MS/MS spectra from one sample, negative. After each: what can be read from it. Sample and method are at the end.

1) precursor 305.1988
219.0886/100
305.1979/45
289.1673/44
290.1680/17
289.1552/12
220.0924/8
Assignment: Formula candidates: C16H25N4O2- 0.31. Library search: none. Elutes at 515 s.

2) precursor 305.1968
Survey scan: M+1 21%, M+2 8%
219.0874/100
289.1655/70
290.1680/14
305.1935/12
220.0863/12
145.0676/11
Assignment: Ion formula probably C15H29O6-. A better scan would help confirm this. (p = 0.79). Elutes at 520 s.
Peak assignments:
- 219.0874 C9H15O6- (loss of C6H14)
- 289.1655 C14H25O6- (loss of CH4)
- 305.1935 C15H29O6- (precursor)

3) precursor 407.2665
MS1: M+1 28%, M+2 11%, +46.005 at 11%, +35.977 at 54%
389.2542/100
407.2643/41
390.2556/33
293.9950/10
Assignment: Ion formula probably C20H39O8-. A better scan would help confirm this. (p = 0.79). Elutes at 520 s.
Peak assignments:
- 389.2542 C20H37O7- (loss of H2O)
- 407.2643 C20H39O8- (precursor)

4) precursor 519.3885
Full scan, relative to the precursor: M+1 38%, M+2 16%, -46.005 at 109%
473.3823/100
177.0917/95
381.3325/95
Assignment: The ion is C28H55O8-. A better scan would help confirm this. Elutes at 522 s.

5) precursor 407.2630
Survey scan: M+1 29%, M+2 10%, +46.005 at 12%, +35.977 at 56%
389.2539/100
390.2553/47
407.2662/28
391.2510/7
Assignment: Ion formula probably C24H39O3S-. A better scan would help confirm this. Elutes at 522 s.

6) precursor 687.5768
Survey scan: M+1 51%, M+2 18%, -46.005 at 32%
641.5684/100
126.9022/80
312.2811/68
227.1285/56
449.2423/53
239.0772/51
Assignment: Ion formula probably C40H79O8-. A better scan would help confirm this. Elutes at 526 s.

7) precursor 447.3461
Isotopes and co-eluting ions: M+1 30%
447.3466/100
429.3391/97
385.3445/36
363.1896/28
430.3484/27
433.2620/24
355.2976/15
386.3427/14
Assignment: The ion is C28H47O4-. A better scan would help confirm this. Elutes at 529 s.

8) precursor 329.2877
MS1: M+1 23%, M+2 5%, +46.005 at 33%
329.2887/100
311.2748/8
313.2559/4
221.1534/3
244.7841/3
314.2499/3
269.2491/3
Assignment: Ion formula probably C20H41OS-. A better scan would help confirm this. Elutes at 529 s.

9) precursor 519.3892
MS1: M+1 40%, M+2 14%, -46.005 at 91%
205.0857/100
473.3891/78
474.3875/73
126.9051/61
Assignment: Ion formula probably C28H55O8-. A better scan would help confirm this. Elutes at 530 s.

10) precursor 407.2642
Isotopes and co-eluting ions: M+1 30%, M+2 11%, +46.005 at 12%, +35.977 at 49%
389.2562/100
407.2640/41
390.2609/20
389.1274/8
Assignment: Ion formula probably C20H39O8-. A better scan would help confirm this. (p = 0.79). Elutes at 531 s.
Peak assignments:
- 389.2562 C20H37O7- (loss of H2O)
- 407.2640 C20H39O8- (precursor)

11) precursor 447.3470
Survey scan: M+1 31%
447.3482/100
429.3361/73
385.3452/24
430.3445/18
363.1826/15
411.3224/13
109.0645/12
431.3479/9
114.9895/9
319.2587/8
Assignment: The ion is C28H47O4-. A better scan would help confirm this. Elutes at 532 s.

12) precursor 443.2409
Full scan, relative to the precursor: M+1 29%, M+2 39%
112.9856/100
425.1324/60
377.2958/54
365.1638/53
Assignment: Ion formula probably C24H40ClO3S-. This ion alone may not settle the call. Some main peaks are unassigned, so the spectrum may be mixed. Elutes at 533 s.

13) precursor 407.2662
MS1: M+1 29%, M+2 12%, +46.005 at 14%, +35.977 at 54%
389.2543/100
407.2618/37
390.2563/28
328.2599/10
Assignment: Ion formula probably C20H39O8-. A better scan would help confirm this. (p = 0.79). Elutes at 533 s.
Peak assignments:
- 389.2543 C20H37O7- (loss of H2O)
- 407.2618 C20H39O8- (precursor)

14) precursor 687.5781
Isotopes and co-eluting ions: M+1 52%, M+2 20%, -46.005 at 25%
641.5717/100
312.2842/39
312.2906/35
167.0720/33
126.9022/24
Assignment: Ion formula probably C40H79O8-. (p = 0.85). Elutes at 533 s.
Peak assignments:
- 167.0720 C9H11O3-
- 641.5717 C39H77O6- (loss of CH2O2)

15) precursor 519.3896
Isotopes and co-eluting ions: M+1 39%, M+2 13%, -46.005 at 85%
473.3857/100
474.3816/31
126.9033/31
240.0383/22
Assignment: Ion formula probably C28H55O8-. A better scan would help confirm this. (p = 0.87). Elutes at 535 s.
Peak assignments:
- 473.3857 C27H53O6- (loss of CH2O2)

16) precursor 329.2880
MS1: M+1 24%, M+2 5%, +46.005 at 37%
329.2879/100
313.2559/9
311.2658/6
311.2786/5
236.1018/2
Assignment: Ion formula probably C20H41OS-. A better scan would help confirm this. (p = 0.79). Elutes at 536 s.
Peak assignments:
- 311.2786 C20H39S- (loss of H2O)
- 313.2559 C19H37OS- (loss of CH4)
- 329.2879 C20H41OS- (precursor)

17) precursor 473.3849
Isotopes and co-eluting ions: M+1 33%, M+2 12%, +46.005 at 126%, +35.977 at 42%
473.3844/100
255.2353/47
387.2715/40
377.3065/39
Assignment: Ion formula probably C27H53O6-. This ion alone may not settle the call. Elutes at 537 s.

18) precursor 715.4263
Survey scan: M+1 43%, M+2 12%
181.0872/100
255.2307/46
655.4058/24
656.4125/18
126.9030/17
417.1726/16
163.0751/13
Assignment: Ion formula probably C37H63O13-. (p = 0.56). Elutes at 537 s.
Peak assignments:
- 181.0872 C10H13O3-
- 655.4058 C35H59O11- (loss of C2H4O2)
- 656.4125 C35H60O11-•

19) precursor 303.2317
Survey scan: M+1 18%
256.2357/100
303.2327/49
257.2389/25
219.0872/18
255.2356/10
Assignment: Ion formula probably C20H31O2-. A better scan would help confirm this. Some main peaks are unassigned, so the spectrum may be mixed. Elutes at 538 s.

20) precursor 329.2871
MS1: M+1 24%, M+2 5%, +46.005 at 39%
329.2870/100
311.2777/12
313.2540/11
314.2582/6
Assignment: Ion formula probably C20H41OS-. A better scan would help confirm this. Elutes at 538 s.

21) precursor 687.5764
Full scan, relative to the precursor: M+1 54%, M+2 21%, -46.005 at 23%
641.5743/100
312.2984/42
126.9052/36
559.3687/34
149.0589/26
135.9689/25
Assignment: Ion formula probably C40H79O8-. A better scan would help confirm this. Some main peaks are unassigned, so the spectrum may be mixed. Elutes at 540 s.

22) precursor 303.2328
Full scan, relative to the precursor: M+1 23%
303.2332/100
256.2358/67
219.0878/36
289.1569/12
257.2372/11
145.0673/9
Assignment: Ion formula probably C20H31O2-. A better scan would help confirm this. Some main peaks are unassigned, so the spectrum may be mixed. Elutes at 540 s.

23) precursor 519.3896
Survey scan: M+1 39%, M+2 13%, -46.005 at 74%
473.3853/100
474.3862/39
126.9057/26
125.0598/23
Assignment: The ion is C28H55O8-. A better scan would help confirm this. (p = 0.96). Elutes at 540 s.
Peak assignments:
- 473.3853 C27H53O6- (loss of CH2O2)

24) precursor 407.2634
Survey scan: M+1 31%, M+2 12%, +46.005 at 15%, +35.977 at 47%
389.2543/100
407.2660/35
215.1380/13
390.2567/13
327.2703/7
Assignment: Ion formula probably C20H39O8-. (p = 0.81). Elutes at 541 s.
Peak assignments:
- 389.2543 C20H37O7- (loss of H2O)
- 407.2660 C20H39O8- (precursor)

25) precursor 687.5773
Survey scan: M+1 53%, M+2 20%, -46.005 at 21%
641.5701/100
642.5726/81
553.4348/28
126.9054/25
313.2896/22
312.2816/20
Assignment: Ion formula probably C40H79O8-. A better scan would help confirm this. Elutes at 542 s.

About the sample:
Species: Asparagopsis taxiformis
Instrument: Bruker timsTOF
Study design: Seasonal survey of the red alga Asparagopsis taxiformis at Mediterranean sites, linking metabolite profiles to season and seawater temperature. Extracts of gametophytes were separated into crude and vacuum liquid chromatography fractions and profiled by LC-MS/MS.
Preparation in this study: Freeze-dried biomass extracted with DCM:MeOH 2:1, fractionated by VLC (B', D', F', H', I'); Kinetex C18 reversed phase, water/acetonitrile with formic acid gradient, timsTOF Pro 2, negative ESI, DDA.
Run details: time: Summer; material: gametophyte thalli; sampling year: 2021; month: 8
Data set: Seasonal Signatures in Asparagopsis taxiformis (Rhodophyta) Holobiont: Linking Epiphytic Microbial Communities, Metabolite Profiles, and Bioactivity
